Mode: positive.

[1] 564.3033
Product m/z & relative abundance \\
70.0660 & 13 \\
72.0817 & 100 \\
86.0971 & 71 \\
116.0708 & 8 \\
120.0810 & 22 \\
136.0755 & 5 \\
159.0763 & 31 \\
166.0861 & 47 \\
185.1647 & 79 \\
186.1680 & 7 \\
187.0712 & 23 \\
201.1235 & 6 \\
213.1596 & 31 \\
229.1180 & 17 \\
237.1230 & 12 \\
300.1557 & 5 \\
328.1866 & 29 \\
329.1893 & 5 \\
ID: Low-mass fragments fit 120.0810 C8H10N+, 116.0708 C5H10NO2+, 86.0971 C5H12N+, 72.0817 C4H10N+, 70.0660 C4H8N+. Commonly read as 120.0810 (phenylalanine immonium), 86.0971 (leucine or isoleucine immonium), though other structures fit. Retention time: 267 s.

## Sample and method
Source: Desmonostoc muscorum
Instrument: Q Exactive Focus
Preparation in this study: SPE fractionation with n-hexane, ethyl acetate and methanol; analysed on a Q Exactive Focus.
Method: Q Exactive Focus
Strain: LEGE 12446
Material: cyanobacterial biomass extract
Study: Desmonostoc muscorum LEGE 12446
Tags: Cyanobacteria, Natural Products
Repository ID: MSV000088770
